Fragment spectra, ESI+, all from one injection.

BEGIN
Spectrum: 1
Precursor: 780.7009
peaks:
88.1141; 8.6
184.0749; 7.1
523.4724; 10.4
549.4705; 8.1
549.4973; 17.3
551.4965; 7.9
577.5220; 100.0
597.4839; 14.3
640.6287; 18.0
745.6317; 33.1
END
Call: Tentative composition C48H94NO6+. It comes off at 9.2 min.
Peak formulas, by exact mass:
- 184.0749 = C12H10NO+
- 523.4724 = C33H63O4+
- 577.5220 = C37H69O4+

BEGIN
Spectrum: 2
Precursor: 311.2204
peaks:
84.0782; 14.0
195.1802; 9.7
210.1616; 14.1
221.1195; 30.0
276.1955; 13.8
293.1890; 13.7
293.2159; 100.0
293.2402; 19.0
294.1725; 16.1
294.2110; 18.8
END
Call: Tentative composition C18H31O4+. The call may need more than this one scan. It comes off at 8.7 min.

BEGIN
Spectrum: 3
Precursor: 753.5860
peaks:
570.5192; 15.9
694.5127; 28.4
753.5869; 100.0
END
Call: Likely the lipid SM 36:1;O2 (C41H83N2O6P, [M+Na]+). (p = 0.80). It comes off at 6.6 min.
Peak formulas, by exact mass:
- 694.5127 = C38H74NNaO6P+
- 753.5869 = C41H83N2NaO6P+ (precursor)

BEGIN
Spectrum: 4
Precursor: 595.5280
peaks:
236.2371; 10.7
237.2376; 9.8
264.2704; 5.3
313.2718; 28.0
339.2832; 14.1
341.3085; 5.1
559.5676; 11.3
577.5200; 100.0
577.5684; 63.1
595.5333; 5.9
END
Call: C37H71O5+; most likely C37H70O5 as [M+H]+. No structure assigned. It comes off at 8.1 min.

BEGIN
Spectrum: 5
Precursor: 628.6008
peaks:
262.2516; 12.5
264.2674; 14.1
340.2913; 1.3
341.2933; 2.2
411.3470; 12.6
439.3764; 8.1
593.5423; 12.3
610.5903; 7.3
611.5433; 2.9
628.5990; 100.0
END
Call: Composition C42H78NO2+; not identified further. A better scan would help confirm this. It comes off at 8.2 min.

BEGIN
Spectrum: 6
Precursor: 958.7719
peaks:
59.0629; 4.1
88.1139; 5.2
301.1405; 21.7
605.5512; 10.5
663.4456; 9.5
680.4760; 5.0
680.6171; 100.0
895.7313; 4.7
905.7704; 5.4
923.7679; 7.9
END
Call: Tentative composition C56H105NNaO9+. Another ion of the same compound would help confirm this. (p = 0.58). It comes off at 9.3 min.
Peak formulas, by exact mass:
- 301.1405 = C16H22NaO4+
- 663.4456 = C36H64NaO9+
- 895.7313 = C55H100NaO7+

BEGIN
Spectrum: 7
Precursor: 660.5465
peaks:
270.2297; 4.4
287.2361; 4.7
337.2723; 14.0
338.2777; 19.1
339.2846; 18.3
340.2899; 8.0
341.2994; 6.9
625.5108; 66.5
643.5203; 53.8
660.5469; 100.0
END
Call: Losses from the precursor: NH3 to 643.5203, H2O + NH3 to 625.5108. It comes off at 7.3 min.

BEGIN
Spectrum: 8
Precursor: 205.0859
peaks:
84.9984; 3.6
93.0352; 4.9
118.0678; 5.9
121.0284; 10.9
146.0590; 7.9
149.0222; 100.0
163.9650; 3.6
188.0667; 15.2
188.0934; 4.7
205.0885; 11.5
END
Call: Composition C12H13O3+; not identified further. A better scan would help confirm this. It comes off at 7.9 min.

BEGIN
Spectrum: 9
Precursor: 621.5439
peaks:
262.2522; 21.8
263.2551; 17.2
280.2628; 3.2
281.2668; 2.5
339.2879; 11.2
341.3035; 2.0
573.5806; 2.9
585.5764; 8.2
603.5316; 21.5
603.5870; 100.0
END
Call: Tentative composition C39H73O5+. Some main peaks are unassigned, so the spectrum may be mixed. It comes off at 8.1 min.

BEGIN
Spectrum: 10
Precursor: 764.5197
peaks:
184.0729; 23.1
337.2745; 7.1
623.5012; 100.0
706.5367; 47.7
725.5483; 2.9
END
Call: Composition C43H75NO8P+; not identified further. It comes off at 6.0 min.

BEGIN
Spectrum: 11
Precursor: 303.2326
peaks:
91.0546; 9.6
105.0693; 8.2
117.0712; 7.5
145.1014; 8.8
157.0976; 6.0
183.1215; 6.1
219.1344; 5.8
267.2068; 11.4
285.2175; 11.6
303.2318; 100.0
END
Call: Composition C20H31O2+; not identified further. It comes off at 9.2 min.

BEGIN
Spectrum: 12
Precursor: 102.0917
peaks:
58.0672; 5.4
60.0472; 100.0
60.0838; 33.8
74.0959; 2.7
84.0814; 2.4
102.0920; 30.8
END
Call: Tentative composition C5H12NO+. It comes off at 7.9 min.

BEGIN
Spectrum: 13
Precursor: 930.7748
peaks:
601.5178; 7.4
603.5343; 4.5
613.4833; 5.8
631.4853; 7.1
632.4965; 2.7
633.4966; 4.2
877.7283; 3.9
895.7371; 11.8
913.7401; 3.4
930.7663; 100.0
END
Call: Losses from the precursor: H2O + NH3 to 895.7371. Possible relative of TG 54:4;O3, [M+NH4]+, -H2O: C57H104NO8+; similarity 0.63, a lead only. It comes off at 8.7 min.

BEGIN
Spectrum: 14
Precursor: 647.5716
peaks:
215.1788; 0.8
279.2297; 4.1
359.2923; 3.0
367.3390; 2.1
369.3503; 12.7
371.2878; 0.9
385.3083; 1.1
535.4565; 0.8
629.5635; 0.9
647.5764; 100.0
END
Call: Likely the lipid CE 18:3 (C45H74O2, [M+H]+). (p = 0.90). It comes off at 9.2 min.
Peak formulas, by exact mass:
- 215.1788 = C16H23+
- 359.2923 = C24H39O2+
- 369.3503 = C27H45+
- 385.3083 = C26H41O2+
- 629.5635 = C45H73O+
- 647.5764 = C45H75O2+ (precursor)

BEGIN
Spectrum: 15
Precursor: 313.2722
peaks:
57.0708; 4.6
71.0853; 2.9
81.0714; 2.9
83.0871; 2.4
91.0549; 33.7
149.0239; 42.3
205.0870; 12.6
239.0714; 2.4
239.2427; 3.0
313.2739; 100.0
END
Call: Tentative composition C19H37O3+. A better scan would help confirm this. It comes off at 7.9 min.

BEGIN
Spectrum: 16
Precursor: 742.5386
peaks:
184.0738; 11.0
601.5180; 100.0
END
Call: Tentative composition C41H77NO8P+. (p = 0.83). It comes off at 6.5 min.
Peak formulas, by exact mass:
- 184.0738 = C5H15NO4P+
- 601.5180 = C39H69O4+

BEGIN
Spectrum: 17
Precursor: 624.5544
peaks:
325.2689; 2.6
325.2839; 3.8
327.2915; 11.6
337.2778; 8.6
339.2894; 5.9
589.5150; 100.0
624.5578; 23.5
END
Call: Composition C38H74NO5+; not identified further. A better scan would help confirm this. It comes off at 7.9 min.

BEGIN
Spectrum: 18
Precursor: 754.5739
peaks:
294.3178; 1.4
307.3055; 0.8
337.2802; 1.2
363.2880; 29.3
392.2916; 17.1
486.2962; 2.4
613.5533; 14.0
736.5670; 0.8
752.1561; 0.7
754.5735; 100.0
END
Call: Tentatively the lipid PE O-38:4 (C43H80NO7P, [M+H]+). (p = 0.60). It comes off at 7.6 min.
Peak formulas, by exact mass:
- 363.2880 = C23H39O3+
- 392.2916 = C20H43NO4P+
- 486.2962 = C25H45NO6P+
- 613.5533 = C41H73O3+
- 754.5735 = C43H81NO7P+ (precursor)

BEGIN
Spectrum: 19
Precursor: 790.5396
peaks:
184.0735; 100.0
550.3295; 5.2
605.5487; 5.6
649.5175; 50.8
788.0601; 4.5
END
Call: Tentative composition C45H77NO8P+. Class: Glycerophospholipids. (p = 0.83). It comes off at 6.4 min.
Peak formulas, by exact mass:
- 184.0735 = C5H15NO4P+
- 550.3295 = C30H49NO6P+
- 605.5487 = C39H73O4+

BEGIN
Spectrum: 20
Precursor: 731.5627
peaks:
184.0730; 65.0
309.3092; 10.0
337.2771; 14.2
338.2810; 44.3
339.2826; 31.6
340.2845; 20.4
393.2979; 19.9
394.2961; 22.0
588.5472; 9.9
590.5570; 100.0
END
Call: Tentatively the lipid PE-Cer 38:2;O3 (C40H79N2O7P, [M+H]+). (p = 0.58). It comes off at 7.3 min.
Peak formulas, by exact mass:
- 184.0730 = C5H15NO4P+
- 338.2810 = C17H41NO3P+
- 340.2845 = C20H38NO3+
- 394.2961 = C23H40NO4+
- 588.5472 = C35H75NO3P+

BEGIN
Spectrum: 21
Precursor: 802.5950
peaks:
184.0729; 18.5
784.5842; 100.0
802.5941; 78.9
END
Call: Tentative composition C44H85NO9P+. A better scan would help confirm this. (p = 0.72). It comes off at 5.2 min.
Peak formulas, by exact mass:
- 184.0729 = C5H15NO4P+
- 784.5842 = C44H83NO8P+
- 802.5941 = C44H85NO9P+ (precursor)

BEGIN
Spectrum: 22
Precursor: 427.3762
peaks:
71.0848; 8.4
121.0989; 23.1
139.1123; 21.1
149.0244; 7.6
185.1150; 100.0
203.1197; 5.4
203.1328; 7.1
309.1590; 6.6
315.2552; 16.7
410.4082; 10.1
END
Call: Composition C26H51O4+; not identified further. A better scan would help confirm this. It comes off at 5.6 min.

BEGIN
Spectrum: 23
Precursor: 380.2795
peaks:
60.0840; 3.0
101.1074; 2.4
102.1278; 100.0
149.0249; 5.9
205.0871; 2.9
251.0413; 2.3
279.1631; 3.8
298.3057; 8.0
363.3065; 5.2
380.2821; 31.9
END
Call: Low-mass fragments fit 102.1278 C6H16N+. Ranked ion formulas (unconfirmed): C22H38NO4+ (40% of fragment height). Top candidate: [M+H]+ of C22H37NO4. It comes off at 5.6 min.

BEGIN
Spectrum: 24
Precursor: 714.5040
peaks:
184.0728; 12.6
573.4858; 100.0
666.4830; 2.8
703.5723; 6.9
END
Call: Tentative composition C39H73NO8P+. (p = 0.80). It comes off at 6.0 min.
Peak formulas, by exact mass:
- 184.0728 = C5H15NO4P+
- 573.4858 = C37H65O4+

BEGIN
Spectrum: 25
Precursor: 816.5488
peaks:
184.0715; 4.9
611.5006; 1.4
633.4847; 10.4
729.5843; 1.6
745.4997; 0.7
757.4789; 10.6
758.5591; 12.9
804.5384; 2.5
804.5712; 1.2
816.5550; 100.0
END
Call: Tentative composition C45H80NNaO8P+. Class: Glycerophospholipids. (p = 0.87). It comes off at 6.1 min.
Peak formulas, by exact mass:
- 757.4789 = C42H71NaO8P+
- 816.5550 = C45H80NNaO8P+ (precursor)

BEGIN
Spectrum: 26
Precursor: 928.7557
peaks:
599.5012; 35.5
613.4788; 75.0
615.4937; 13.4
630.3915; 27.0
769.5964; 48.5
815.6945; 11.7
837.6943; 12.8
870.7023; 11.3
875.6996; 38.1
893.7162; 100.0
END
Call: Losses from the precursor: H2O + NH3 to 893.7162, C3H9NO2 to 837.6943. It comes off at 8.3 min.

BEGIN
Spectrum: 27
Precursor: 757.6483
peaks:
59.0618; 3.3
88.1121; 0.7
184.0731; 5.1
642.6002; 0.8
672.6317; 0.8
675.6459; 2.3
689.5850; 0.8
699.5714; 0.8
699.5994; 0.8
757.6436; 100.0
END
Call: Losses from the precursor: C5H8 to 689.5850. Low-mass fragments fit 88.1121 C5H14N+. It comes off at 9.1 min.

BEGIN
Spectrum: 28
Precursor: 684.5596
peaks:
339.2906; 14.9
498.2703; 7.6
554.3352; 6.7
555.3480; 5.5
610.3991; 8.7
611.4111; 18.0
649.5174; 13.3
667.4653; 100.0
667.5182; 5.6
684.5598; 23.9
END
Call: Composition C43H74NO5+; not identified further. Some main peaks are unassigned, so the spectrum may be mixed. It comes off at 7.6 min.

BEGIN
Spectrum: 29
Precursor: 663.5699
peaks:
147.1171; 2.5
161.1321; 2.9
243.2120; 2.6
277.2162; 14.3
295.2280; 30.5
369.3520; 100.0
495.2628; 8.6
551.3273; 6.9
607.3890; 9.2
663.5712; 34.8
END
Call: C45H75O3+; most likely C45H74O3 as [M+H]+. No structure assigned. Class: Steroids and steroid derivatives. (p = 0.99). It comes off at 9.4 min.
Chance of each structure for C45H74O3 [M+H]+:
- CCCCCc1oc(CCCCCCC(=O)OC2CCC3(C)C(=CCC4C3CCC3(C)C(C(C)CCCC(C)C)CCC43)C2)c(C)c1C 14%
- not listed 86%
Peak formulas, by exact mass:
- 277.2162 = C18H29O2+
- 295.2280 = C18H31O3+
- 369.3520 = C27H45+
- 663.5712 = C45H75O3+ (precursor)

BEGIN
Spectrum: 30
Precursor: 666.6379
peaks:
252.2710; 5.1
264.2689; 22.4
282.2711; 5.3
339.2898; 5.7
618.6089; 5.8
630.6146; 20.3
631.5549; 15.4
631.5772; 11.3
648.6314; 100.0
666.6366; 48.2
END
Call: Tentatively the lipid Cer 42:1;O3 (C42H83NO4, [M+H]+). The call may need more than this one scan. (p = 0.54). It comes off at 8.7 min.
Peak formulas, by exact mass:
- 264.2689 = C18H34N+
- 339.2898 = C21H39O3+
- 630.6146 = C42H80NO2+
- 648.6314 = C42H82NO3+
- 666.6366 = C42H84NO4+ (precursor)

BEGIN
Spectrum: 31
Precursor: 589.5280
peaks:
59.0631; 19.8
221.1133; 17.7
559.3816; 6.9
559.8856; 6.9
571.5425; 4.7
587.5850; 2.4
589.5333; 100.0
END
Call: Composition C37H69N2O3+; not identified further. Another ion of the same compound would help confirm this. It comes off at 8.2 min.

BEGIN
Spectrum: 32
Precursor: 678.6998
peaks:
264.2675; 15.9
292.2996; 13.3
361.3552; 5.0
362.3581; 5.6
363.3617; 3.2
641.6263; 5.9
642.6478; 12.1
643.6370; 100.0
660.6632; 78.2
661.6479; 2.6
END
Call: Reads as inorganic or metal-containing ion. (p = 0.80). It comes off at 9.3 min.

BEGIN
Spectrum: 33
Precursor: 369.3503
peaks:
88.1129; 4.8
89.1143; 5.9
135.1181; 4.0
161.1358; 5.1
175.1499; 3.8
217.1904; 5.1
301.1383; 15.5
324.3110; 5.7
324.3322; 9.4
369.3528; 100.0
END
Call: Low-mass fragments fit 88.1129 C5H14N+. It comes off at 8.1 min.

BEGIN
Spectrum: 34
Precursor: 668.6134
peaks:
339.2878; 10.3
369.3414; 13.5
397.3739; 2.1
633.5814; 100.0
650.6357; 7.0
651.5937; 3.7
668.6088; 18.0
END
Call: Tentative composition C41H82NO5+. A better scan would help confirm this. (p = 0.63). It comes off at 8.9 min.
Peak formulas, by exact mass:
- 339.2878 = C21H39O3+
- 633.5814 = C41H77O4+

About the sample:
Study design: Untargeted lipidomics compares hepatic lipid profiles of wild type and knockout mice fed a high fat diet for 10 weeks. Each sample pooled liver tissue from three mice of the same group.
Run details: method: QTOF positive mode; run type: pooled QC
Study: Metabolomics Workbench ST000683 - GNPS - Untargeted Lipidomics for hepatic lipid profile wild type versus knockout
Tags: Metabolomics Workbench, ST000683, MS analysis
